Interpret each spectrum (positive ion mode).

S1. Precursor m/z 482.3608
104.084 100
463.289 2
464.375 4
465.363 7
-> The ion is C24H53NO6P+. This scan alone may not settle the call. Estimated probability 0.97. RT = 8.3 min

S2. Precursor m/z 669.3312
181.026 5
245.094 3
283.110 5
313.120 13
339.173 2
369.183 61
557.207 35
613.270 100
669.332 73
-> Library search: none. Tentative formulas, best first: C34H55O9P2+ (100% of fragment height). Mass differences fit C4H8 to 613.270. RT = 8.3 min

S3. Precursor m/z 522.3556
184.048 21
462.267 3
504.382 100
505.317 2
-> The ion is C26H53NO7P+. This scan alone may not settle the call. Much of the strong signal is not assigned to this ion. RT = 8.3 min

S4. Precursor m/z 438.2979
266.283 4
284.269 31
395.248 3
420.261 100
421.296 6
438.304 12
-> The ion is C21H45NO6P+. This scan alone may not settle the call. RT = 8.5 min

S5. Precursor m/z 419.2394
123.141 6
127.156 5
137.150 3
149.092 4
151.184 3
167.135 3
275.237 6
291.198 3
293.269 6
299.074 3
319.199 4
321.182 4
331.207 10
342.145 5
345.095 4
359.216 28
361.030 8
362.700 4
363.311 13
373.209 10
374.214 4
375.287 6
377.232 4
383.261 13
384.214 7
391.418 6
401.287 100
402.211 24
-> Tentative composition C22H36NaO6+. This scan alone may not settle the call. RT = 8.6 min

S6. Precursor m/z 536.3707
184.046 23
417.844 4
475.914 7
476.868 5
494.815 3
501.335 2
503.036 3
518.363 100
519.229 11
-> Tentative composition C27H55NO7P+. RT = 8.6 min

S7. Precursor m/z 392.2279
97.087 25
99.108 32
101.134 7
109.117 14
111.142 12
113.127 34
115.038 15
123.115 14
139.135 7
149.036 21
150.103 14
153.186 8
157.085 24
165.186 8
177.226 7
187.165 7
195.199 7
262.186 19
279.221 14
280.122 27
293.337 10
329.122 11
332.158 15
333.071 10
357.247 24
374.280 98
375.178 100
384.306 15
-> Tentative composition C18H34NO8+. This scan alone may not settle the call. RT = 8.7 min

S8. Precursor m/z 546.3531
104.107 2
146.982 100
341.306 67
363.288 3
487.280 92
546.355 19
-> Probably LPC 18:0, C26H54NO7P, as [M+Na]+. Estimated probability 0.74. RT = 8.8 min.
Assigned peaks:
146.982 C2H5NaO4P+
341.306 C21H41O3+
487.280 C23H45NaO7P+ loss of C3H9N
546.355 C26H54NNaO7P+ precursor

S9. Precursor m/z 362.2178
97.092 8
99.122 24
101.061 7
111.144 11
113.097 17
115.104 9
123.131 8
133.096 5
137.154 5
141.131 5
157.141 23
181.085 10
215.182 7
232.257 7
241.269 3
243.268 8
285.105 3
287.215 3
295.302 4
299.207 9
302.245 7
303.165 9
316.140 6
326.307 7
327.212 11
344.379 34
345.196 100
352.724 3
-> Tentative composition C17H32NO7+. This scan alone may not settle the call. RT = 8.8 min

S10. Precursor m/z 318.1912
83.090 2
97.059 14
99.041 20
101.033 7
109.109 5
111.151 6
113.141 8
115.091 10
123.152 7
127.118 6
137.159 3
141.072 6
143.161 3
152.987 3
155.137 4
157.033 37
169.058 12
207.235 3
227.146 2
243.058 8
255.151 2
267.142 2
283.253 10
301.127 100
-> The ion is C15H28NO6+. This scan alone may not settle the call. Much of the strong signal is not assigned to this ion. RT = 8.9 min

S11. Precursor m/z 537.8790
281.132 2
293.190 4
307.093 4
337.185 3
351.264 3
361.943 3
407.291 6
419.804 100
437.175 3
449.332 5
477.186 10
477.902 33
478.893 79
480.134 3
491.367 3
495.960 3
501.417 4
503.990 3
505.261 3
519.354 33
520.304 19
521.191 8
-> Reads as inorganic or metal-containing ion. This scan alone may not settle the call. Estimated probability 0.78. RT = 8.9 min

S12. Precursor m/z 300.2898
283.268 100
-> The ion is C18H38NO2+. Much of the strong signal is not assigned to this ion. RT = 9.1 min

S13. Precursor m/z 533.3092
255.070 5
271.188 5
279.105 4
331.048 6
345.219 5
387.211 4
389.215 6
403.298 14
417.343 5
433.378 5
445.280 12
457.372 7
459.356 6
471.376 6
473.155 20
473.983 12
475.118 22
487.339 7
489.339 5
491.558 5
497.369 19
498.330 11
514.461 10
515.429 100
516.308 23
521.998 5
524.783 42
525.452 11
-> Tentative composition C30H45O8+. This scan alone may not settle the call. RT = 9.1 min

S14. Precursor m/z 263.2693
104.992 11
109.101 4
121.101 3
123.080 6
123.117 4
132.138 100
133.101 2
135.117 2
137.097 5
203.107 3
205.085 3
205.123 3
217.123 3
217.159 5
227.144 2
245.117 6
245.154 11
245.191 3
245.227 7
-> Tentative composition C14H35N2O2+. Estimated probability 0.74. RT = 9.1 min.
Assigned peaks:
109.101 C8H13+
132.138 C7H18NO+

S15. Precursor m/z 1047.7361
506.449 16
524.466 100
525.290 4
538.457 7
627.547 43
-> The ion is C52H109N2O14P2+. This scan alone may not settle the call. Much of the strong signal is not assigned to this ion. RT = 9.2 min

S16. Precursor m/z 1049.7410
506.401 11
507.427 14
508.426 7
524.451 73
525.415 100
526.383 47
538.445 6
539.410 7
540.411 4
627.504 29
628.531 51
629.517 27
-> The ion is C52H109N2O14P2+. The selected precursor is its M+2 isotope peak. RT = 9.2 min

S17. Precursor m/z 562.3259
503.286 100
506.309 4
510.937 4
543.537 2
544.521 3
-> The ion is C26H54KNO7P+. This scan alone may not settle the call. RT = 9.2 min

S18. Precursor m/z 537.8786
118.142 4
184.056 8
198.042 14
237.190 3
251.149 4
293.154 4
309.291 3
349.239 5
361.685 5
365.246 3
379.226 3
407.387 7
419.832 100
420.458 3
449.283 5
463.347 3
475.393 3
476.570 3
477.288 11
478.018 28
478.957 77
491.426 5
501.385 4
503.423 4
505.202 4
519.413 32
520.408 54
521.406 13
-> Reads as inorganic or metal-containing ion. This scan alone may not settle the call. Estimated probability 0.77. RT = 9.3 min

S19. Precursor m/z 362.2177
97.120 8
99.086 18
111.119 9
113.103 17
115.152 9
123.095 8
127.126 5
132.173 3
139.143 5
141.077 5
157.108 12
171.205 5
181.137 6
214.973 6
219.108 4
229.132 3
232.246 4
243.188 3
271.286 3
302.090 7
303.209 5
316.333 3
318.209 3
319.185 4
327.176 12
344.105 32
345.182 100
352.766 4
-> The ion is C17H32NO7+. This scan alone may not settle the call. RT = 9.3 min

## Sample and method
Source: Homo sapiens
Acquired on: LTQ Velos ETD
Study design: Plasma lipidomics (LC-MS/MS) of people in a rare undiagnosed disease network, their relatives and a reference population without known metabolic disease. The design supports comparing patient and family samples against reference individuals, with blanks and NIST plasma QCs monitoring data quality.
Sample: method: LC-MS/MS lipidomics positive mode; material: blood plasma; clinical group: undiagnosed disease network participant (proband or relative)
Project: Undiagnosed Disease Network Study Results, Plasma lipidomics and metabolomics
